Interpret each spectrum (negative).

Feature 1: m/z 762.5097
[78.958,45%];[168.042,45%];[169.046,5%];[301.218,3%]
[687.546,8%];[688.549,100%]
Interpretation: Ion formula probably C43H73NO8P-. Some main peaks are unassigned, so the spectrum may be mixed. The spectrum may be mixed. Observed at 4.6 min. Collision energy 30.

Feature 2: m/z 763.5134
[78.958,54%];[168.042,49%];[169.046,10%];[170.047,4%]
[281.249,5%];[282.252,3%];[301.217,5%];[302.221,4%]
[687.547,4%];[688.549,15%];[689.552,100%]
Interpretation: Ion formula probably C43H73NO8P-. What was isolated is the M+1 isotope of that ion. The spectrum may be mixed. Observed at 4.6 min. Collision energy 30.

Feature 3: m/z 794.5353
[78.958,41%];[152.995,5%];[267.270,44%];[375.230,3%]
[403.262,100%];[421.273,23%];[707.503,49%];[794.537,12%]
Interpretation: Tentatively the lipid PS O-38:5 (C44H78NO9P, [M-H]-). (p = 0.55). Observed at 4.7 min. Collision energy 30.

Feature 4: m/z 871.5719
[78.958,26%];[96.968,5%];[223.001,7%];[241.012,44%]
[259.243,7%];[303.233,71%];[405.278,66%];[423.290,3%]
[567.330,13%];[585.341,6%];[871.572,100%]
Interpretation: Peaks explained: 405.278 C21H42O5P-, 303.233 C20H31O2-. Likely the lipid PI O-38:4 (C47H85O12P, [M-H]-). (p = 0.82). Observed at 4.7 min. Collision energy 30.

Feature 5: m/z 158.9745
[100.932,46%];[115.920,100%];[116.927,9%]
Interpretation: Likely inorganic or metal-containing ion. (p = 0.80). Observed at 4.8 min. Collision energy 30.

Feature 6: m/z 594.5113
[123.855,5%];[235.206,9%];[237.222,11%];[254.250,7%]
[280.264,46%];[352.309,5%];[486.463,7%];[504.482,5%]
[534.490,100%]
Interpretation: Mass differences fit C2H4O2 to 534.490. Peaks explained: 534.490 C34H64NO3-, 280.264 C18H34NO-. Tentatively the lipid Cer 34:2;O2 (C34H65NO3, [M+CH3COO]-). (p = 0.64). Observed at 4.9 min. Collision energy 30.

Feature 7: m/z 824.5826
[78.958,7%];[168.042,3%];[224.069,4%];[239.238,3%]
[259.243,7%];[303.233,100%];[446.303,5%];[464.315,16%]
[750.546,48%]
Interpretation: Assigned ions: 750.546 C43H77NO7P-, 303.233 C20H31O2-. Tentatively the lipid PC O-36:5 (C44H80NO7P, [M+CH3COO]-). (p = 0.57). Observed at 5.1 min. Collision energy 30.

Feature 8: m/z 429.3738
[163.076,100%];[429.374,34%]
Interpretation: [M-H]- of C29H50O2; probably alpha-Tocopherol, Cc1c(C)c2c(c(C)c1O)CCC(C)(CCCC(C)CCCC(C)CCCC(C)C)O2 or a near isomer. A better scan would help confirm this. (p = 0.76). Observed at 5.1 min. Collision energy 30.
Structure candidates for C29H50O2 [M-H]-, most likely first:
  alpha-Tocopherol, Cc1c(C)c2c(c(C)c1O)CCC(C)(CCCC(C)CCCC(C)CCCC(C)C)O2, p=28%
  Cc1c(C)c2c(c(C)c1O)CCC(C)(CCCC(C)CC(C)CCCCCC(C)C)O2, p=10%
  CCC(CCCC(C)CCCC(C)C)CCC1(C)CCc2c(C)c(O)c(C)c(C)c2O1, p=5%
  CCCCCCC(C)CCCC(C)CCCC1(C)CCc2c(C)c(O)c(C)c(C)c2O1, p=5%
  CCc1c(O)cc(C)c2c1CCC(C)(CCCC(C)CCCC(C)CCCC(C)C)O2, p=4%
  other, p=48%

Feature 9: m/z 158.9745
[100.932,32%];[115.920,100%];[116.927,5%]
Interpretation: Likely inorganic or metal-containing ion. (p = 0.80). Observed at 5.1 min. Collision energy 30.

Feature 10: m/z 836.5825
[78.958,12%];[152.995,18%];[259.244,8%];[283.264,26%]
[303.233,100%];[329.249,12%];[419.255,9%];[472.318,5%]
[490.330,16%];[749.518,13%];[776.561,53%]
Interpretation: Mass differences fit C2H4O2 to 776.561. Main product ions: 776.561 C45H79NO7P-, 303.233 C20H31O2-. Tentatively the lipid PC O-38:6 (C46H82NO7P, [M+HCOO]-). (p = 0.53). Observed at 5.1 min. Collision energy 30.

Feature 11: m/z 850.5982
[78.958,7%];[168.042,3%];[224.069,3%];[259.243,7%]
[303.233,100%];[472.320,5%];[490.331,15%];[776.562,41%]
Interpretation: Fragments: 776.562 C45H79NO7P-, 490.331 C25H49NO6P-, 472.320 C25H47NO5P-, 303.233 C20H31O2-, 259.243 C19H31-. Tentatively the lipid PC O-38:6 (C46H82NO7P, [M+CH3COO]-). (p = 0.58). Observed at 5.2 min. Collision energy 30.

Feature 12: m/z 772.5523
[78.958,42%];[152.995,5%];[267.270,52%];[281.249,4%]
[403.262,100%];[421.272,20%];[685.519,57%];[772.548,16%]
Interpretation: Fragment formulas: 685.519 C39H74O7P-, 421.272 C21H42O6P-, 403.262 C21H40O5P-, 281.249 C18H33O2-, 267.270 C18H35O-, 152.995 C3H6O5P-. Tentatively the lipid PS O-36:2 (C42H80NO9P, [M-H]-). (p = 0.55). Observed at 5.2 min. Collision energy 30.

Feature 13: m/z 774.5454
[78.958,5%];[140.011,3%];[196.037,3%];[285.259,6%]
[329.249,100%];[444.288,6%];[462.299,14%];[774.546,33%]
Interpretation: Fragments: 462.299 C23H45NO6P-, 329.249 C22H33O2-, 285.259 C21H33-. Tentatively the lipid PE O-40:7 (C45H78NO7P, [M-H]-). (p = 0.54). Observed at 5.3 min. Collision energy 30.

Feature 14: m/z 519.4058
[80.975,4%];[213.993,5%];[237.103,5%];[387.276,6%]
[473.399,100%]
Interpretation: Mass differences fit CH2O2 to 473.399. Ion formula probably C32H55O5-. (p = 0.90). Observed at 5.3 min. Collision energy 30.

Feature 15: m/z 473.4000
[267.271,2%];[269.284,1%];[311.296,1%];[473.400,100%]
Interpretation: Ion C31H53O3-, likely [M-H]- of C31H54O3; structure open. Observed at 5.3 min. Collision energy 30.

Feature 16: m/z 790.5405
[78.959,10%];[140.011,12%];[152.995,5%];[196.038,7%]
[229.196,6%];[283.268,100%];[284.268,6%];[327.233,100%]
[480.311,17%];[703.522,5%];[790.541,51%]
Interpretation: Ion formula C45H77NO8P-; adduct and structure open. Class: Glycerophospholipids. (p = 1.00). Observed at 5.4 min. Collision energy 30.

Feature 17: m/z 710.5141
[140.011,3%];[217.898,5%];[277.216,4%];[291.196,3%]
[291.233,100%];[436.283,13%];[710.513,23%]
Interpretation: Assigned ions: 436.283 C21H43NO6P-, 291.233 C19H31O2-. Ion formula probably C40H73NO7P-. Observed at 5.4 min. Collision energy 30.

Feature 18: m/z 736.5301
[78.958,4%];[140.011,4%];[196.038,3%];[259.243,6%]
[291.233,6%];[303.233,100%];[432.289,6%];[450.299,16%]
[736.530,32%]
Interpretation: Peaks explained: 450.299 C22H45NO6P-, 432.289 C22H43NO5P-, 303.233 C20H31O2-, 291.233 C19H31O2-, 259.243 C19H31-. Ion formula probably C42H75NO7P-. Observed at 5.4 min. Collision energy 30.

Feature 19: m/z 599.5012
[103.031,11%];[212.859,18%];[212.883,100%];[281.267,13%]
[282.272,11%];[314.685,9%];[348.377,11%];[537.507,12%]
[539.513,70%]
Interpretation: Likely inorganic or metal-containing ion. (p = 0.80). Observed at 5.5 min. Collision energy 30.

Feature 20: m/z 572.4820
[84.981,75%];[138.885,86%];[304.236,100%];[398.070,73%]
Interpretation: Ion formula C34H67ClNO3-; adduct and structure open. Another ion of the same compound would help confirm this. Some main peaks are unassigned, so the spectrum may be mixed. Observed at 5.5 min. Collision energy 30.

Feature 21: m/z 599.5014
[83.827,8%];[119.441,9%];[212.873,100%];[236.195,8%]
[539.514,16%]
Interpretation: Likely inorganic or metal-containing ion. A better scan would help confirm this. (p = 0.78). Observed at 5.5 min. Collision energy 30.

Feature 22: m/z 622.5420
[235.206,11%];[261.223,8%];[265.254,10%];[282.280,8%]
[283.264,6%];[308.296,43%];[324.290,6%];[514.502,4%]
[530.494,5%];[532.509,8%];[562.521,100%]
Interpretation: Mass differences fit C2H4O2 to 562.521. Tentatively the lipid Cer 36:2;O2 (C36H69NO3, [M+CH3COO]-). (p = 0.65). Observed at 5.6 min. Collision energy 30.

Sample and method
Organism: Homo sapiens
Instrument: Thermo Q Exactive HF hybrid Orbitrap
Sample metadata: genotype: HADHA knockout; mass range: lowmz; method: reversed phase C18, negative mode; material: iPSC-derived cardiomyocytes; treatment: fatty acid supplementation; time: 6 days
Title: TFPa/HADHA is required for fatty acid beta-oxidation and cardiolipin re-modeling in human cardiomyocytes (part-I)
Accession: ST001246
